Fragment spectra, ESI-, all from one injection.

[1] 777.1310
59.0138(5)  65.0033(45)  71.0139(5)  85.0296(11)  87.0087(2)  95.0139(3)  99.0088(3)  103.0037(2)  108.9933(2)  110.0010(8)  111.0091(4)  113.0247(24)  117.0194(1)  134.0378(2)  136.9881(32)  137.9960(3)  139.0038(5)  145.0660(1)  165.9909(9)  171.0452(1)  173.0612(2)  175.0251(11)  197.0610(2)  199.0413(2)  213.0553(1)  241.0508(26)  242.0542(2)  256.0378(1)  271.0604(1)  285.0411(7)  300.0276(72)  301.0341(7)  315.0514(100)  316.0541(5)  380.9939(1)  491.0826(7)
Best ion formula, uncertain: C37H29O19-. Collision energy 27.5.
Fragment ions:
  59.0138: C2H3O2-
  65.0033: C4HO-
  71.0139: C3H3O2-
  85.0296: C4H5O2-
  113.0247: C5H5O3-
  175.0251: C6H7O6-
  241.0508: C14H9O4-
  285.0411: C15H9O6-
  300.0276: C15H8O7-•
  315.0514: C16H11O7-
  491.0826: C22H19O13-

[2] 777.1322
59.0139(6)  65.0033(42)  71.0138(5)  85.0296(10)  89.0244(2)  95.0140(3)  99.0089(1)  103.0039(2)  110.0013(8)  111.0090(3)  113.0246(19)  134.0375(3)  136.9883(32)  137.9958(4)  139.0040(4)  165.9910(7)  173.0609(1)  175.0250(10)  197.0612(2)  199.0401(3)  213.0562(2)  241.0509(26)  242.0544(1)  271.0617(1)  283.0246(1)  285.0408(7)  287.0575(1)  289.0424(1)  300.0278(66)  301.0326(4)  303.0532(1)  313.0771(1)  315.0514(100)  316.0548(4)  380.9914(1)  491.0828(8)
Best ion formula, uncertain: C37H29O19-. Collision energy 27.5.
Fragment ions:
  59.0139: C2H3O2-
  65.0033: C4HO-
  71.0138: C3H3O2-
  85.0296: C4H5O2-
  113.0246: C5H5O3-
  175.0250: C6H7O6-
  241.0509: C14H9O4-
  285.0408: C15H9O6-
  300.0278: C15H8O7-•
  315.0514: C16H11O7-
  491.0828: C22H19O13-

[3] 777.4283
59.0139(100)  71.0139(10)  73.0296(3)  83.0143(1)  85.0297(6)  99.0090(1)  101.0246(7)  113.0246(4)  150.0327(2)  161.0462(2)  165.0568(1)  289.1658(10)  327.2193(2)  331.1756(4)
Best ion formula, uncertain: C38H65O16-. Collision energy 27.5.
Fragment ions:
  59.0139: C2H3O2-
  71.0139: C3H3O2-
  85.0297: C4H5O2-
  101.0246: C4H5O3-
  289.1658: C14H25O6-

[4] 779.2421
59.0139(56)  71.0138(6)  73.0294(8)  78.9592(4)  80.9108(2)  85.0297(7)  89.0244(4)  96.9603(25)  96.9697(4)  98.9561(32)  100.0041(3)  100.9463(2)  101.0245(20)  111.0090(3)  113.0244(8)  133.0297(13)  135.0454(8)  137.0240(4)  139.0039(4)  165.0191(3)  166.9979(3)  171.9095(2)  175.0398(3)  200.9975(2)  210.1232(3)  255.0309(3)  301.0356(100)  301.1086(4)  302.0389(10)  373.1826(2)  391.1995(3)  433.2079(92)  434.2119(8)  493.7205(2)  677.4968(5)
Low-mass fragments fit 113.0244 C5H5O3-, 101.0245 C4H5O3-, 85.0297 C4H5O2-, 73.0294 C3H5O2-, 71.0138 C3H3O2-, 59.0139 C2H3O2-. Collision energy 27.5.

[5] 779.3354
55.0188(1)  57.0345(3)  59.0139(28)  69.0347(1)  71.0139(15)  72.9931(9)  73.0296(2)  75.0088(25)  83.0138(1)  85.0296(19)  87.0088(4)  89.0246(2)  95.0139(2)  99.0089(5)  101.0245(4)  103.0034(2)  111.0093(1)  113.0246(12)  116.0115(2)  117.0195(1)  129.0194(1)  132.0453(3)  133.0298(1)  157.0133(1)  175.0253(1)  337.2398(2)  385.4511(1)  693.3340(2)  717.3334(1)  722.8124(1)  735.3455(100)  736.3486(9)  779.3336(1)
Precursor loses CO2 to 735.3455. Low-mass fragments fit 113.0246 C5H5O3-, 85.0296 C4H5O2-, 75.0088 C2H3O3-, 72.9931 C2HO3-, 71.0139 C3H3O2-, 59.0139 C2H3O2-. Collision energy 27.5.

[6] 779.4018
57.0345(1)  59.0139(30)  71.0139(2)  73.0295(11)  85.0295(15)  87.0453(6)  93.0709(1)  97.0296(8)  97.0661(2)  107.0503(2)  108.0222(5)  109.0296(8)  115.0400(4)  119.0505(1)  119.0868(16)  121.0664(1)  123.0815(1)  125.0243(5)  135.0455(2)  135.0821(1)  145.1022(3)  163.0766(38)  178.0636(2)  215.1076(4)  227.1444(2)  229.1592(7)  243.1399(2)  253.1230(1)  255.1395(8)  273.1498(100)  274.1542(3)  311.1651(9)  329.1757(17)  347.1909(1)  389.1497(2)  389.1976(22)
Best ion formula, uncertain: C44H59O12-. Collision energy 27.5.
Fragment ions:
  59.0139: C2H3O2-
  73.0295: C3H5O2-
  85.0295: C4H5O2-
  87.0453: C4H7O2-
  97.0296: C5H5O2-
  109.0296: C6H5O2-
  119.0868: C9H11-
  125.0243: C6H5O3-
  163.0766: C10H11O2-
  229.1592: C16H21O-
  255.1395: C17H19O2-
  273.1498: C17H21O3-
  311.1651: C20H23O3-
  329.1757: C20H25O4-
  389.1976: C22H29O6-

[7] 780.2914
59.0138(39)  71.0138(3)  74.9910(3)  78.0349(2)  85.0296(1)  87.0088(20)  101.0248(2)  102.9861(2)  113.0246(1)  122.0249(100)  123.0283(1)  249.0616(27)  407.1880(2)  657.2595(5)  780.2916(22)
Low-mass fragments fit 87.0088 C3H3O3-, 59.0138 C2H3O2-. Collision energy 27.5.

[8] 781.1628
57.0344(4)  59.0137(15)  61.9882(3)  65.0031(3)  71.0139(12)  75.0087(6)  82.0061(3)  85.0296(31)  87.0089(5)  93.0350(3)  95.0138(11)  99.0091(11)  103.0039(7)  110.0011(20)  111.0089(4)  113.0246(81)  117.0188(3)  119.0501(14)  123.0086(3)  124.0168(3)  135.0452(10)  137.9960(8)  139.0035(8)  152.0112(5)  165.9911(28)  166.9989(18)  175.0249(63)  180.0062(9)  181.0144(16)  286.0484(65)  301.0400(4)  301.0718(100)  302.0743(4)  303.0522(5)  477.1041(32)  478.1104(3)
Best ion formula, uncertain: C37H33O19-. Collision energy 27.5.
Fragment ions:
  57.0344: C3H5O-
  59.0137: C2H3O2-
  71.0139: C3H3O2-
  75.0087: C2H3O3-
  85.0296: C4H5O2-
  87.0089: C3H3O3-
  95.0138: C5H3O2-
  99.0091: C4H3O3-
  103.0039: C3H3O4-
  111.0089: C5H3O3-
  113.0246: C5H5O3-
  119.0501: C8H7O-
  135.0452: C8H7O2-
  175.0249: C6H7O6-
  181.0144: C8H5O5-
  286.0484: C15H10O6-•
  301.0718: C16H13O6-
  303.0522: C15H11O7-
  477.1041: C22H21O12-

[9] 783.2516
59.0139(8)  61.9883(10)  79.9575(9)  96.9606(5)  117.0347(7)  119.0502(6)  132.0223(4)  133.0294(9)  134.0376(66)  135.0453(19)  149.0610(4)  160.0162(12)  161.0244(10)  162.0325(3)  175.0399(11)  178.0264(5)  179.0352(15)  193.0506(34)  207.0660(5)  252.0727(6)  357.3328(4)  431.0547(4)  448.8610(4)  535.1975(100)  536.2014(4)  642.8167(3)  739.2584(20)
Best ion formula, uncertain: C39H43O17-. Collision energy 27.5.
Fragment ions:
  59.0139: C2H3O2-
  117.0347: C8H5O-
  119.0502: C8H7O-
  133.0294: C8H5O2-
  134.0376: C8H6O2-•
  135.0453: C8H7O2-
  149.0610: C9H9O2-
  161.0244: C9H5O3-
  175.0399: C10H7O3-
  179.0352: C9H7O4-
  193.0506: C10H9O4-
  207.0660: C11H11O4-
  535.1975: C30H31O9-

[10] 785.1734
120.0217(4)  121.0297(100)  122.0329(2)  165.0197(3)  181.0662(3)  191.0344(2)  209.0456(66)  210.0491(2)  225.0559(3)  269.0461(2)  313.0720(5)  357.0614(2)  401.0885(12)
Tentatively O=C(O)c1ccc(C(=O)OCCOC(=O)c2ccc(C(=O)OCCOC(=O)c3ccc(C(=O)OCCOC(=O)c4ccc(C(=O)OCCO)cc4)cc3)cc2)cc1 (C40H34O17, [M-H]-). Collision energy 27.5.
Ranked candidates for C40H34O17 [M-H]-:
  O=C(O)c1ccc(C(=O)OCCOC(=O)c2ccc(C(=O)OCCOC(=O)c3ccc(C(=O)OCCOC(=O)c4ccc(C(=O)OCCO)cc4)cc3)cc2)cc1 67%
  other 33%
Fragment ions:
  121.0297: C7H5O2-
  209.0456: C10H9O5-
  313.0720: C17H13O6-
  401.0885: C20H17O9-

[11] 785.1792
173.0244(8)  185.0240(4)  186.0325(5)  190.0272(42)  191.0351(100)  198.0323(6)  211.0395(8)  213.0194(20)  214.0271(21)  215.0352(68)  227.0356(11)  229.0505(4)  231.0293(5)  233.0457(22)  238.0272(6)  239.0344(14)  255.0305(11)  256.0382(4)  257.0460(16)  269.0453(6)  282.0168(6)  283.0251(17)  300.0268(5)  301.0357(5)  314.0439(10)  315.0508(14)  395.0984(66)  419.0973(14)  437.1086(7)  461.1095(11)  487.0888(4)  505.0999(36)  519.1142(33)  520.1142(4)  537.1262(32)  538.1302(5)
Best ion formula, uncertain: C33H37O22-. Collision energy 27.5.
Fragment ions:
  190.0272: C10H6O4-•
  191.0351: C10H7O4-
  211.0395: C13H7O3-
  215.0352: C12H7O4-
  227.0356: C13H7O4-
  229.0505: C13H9O4-
  231.0293: C12H7O5-
  233.0457: C12H9O5-
  257.0460: C14H9O5-
  269.0453: C15H9O5-
  301.0357: C15H9O7-
  314.0439: C16H10O7-•
  315.0508: C16H11O7-
  395.0984: C18H19O10-
  437.1086: C20H21O11-
  461.1095: C22H21O11-
  487.0888: C23H19O12-
  505.0999: C23H21O13-
  519.1142: C24H23O13-
  537.1262: C24H25O14-

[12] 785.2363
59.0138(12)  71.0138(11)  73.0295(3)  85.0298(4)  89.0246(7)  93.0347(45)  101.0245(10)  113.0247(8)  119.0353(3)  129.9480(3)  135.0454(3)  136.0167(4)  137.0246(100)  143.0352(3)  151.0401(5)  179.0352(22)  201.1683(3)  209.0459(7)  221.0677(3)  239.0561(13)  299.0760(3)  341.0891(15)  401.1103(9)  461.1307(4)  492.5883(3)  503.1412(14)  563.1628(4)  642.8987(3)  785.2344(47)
Likely formula C31H46O23 ([M-H]-, ion C31H45O23-). Collision energy 27.5.
Ranked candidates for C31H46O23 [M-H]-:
  O=C(OC1OC(CO)C(O)C(O)C1OC1OC(CO)C(O)C(O)C1OC1OC(CO)C(O)C(O)C1OC1OC(CO)C(O)C(O)C1O)c1ccccc1O 14%
  other 86%
Fragment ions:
  59.0138: C2H3O2-
  71.0138: C3H3O2-
  89.0246: C3H5O3-
  93.0347: C6H5O-
  101.0245: C4H5O3-
  113.0247: C5H5O3-
  137.0246: C7H5O3-
  151.0401: C8H7O3-
  179.0352: C9H7O4-
  209.0459: C10H9O5-
  239.0561: C11H11O6-
  341.0891: C15H17O9-
  401.1103: C17H21O11-
  461.1307: C19H25O13-
  503.1412: C21H27O14-
  563.1628: C23H31O16-
  785.2344: C31H45O23- precursor

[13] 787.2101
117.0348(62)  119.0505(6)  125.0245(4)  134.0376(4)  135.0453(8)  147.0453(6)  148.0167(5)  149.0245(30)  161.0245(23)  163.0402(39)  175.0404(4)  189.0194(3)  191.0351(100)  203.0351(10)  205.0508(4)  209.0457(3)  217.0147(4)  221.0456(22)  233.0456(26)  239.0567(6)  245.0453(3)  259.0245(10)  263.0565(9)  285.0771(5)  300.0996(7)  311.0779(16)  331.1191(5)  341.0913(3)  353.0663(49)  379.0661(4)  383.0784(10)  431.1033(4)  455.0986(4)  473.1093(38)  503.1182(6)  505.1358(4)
Best ion formula, uncertain: C37H39O19-. Collision energy 27.5.
Fragment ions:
  117.0348: C8H5O-
  119.0505: C8H7O-
  125.0245: C6H5O3-
  135.0453: C8H7O2-
  147.0453: C9H7O2-
  149.0245: C8H5O3-
  161.0245: C9H5O3-
  163.0402: C9H7O3-
  175.0404: C10H7O3-
  191.0351: C10H7O4-
  203.0351: C11H7O4-
  221.0456: C11H9O5-
  233.0456: C12H9O5-
  239.0567: C11H11O6-
  259.0245: C13H7O6-
  263.0565: C13H11O6-
  285.0771: C16H13O5-
  311.0779: C14H15O8-
  331.1191: C18H19O6-
  353.0663: C19H13O7-
  383.0784: C20H15O8-
  473.1093: C23H21O11-

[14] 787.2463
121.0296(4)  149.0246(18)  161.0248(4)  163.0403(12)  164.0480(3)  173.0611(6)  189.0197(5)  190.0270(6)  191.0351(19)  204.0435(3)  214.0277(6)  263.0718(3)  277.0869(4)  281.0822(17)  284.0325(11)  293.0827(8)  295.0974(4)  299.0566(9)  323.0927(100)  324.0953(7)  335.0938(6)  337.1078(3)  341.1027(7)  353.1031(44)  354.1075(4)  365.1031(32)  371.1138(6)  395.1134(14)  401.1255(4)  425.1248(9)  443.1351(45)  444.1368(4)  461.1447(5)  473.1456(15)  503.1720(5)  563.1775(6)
Likely formula C38H44O18 ([M-H]-, ion C38H43O18-). Collision energy 27.5.
Ranked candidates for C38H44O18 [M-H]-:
  COc1cc(OC2OC(CO)C(O)C(O)C2OC2OCC(O)(COC(=O)C=Cc3cc(OC)c4c(c3)C(CO)C(c3ccc(O)c(OC)c3)O4)C2O)ccc1O 20%
  COc1ccc(OC2OC(CO)C(O)C(O)C2OC2OCC(O)(COC(=O)C=Cc3cc(OC)c4c(c3)C(CO)C(c3ccc(O)c(OC)c3)O4)C2O)cc1O 12%
  other 68%
Fragment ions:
  121.0296: C7H5O2-
  149.0246: C8H5O3-
  161.0248: C9H5O3-
  163.0403: C9H7O3-
  173.0611: C11H9O2-
  191.0351: C10H7O4-
  277.0869: C18H13O3-
  281.0822: C17H13O4-
  284.0325: C15H8O6-•
  293.0827: C18H13O4-
  295.0974: C18H15O4-
  299.0566: C16H11O6-
  323.0927: C19H15O5-
  335.0938: C20H15O5-
  341.1027: C19H17O6-
  353.1031: C20H17O6-
  365.1031: C21H17O6-
  371.1138: C20H19O7-
  395.1134: C22H19O7-
  401.1255: C21H21O8-
  425.1248: C23H21O8-
  443.1351: C23H23O9-
  461.1447: C23H25O10-
  473.1456: C24H25O10-
  503.1720: C29H27O8-
  563.1775: C27H31O13-

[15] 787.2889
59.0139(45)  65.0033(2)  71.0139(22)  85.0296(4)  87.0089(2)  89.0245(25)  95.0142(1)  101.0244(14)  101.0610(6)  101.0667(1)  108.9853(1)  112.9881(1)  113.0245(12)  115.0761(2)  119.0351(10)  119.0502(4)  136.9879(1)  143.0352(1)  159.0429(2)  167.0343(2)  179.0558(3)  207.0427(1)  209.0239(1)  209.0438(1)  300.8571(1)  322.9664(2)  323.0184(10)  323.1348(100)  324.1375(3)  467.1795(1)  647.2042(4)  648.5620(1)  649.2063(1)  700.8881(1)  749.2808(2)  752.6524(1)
Low-mass fragments fit 119.0351 C4H7O4-, 113.0245 C5H5O3-, 101.0610 C5H9O2-, 101.0244 C4H5O3-, 89.0245 C3H5O3-, 71.0139 C3H3O2-, 59.0139 C2H3O2-. Collision energy 27.5.

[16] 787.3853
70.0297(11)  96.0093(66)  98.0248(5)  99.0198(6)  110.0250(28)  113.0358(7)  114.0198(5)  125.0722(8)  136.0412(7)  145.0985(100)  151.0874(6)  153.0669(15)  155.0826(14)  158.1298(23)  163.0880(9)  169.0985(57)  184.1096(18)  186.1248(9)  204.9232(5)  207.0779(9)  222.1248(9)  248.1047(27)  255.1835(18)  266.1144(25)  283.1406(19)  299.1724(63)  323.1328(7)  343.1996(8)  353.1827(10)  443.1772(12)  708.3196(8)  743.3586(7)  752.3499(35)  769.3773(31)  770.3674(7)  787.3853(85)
Precursor loses H2O to 769.3773, H2O + NH3 to 752.3499. Low-mass fragments fit 169.0985 C8H13N2O2-, 158.1298 C7H16N3O-, 155.0826 C7H11N2O2-, 153.0669 C7H9N2O2-, 145.0985 C6H13N2O2-, 125.0722 C6H9N2O-, 114.0198 C4H4NO3-, 113.0358 C4H5N2O2-, 110.0250 C5H4NO2-, 99.0198 C3H3N2O2-, 98.0248 C4H4NO2-, 96.0093 C4H2NO2-, 70.0297 C3H4NO-. Collision energy 27.5.

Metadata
Source given for the study: Scutellaria barbata
Acquired on: Q Exactive
Dataset: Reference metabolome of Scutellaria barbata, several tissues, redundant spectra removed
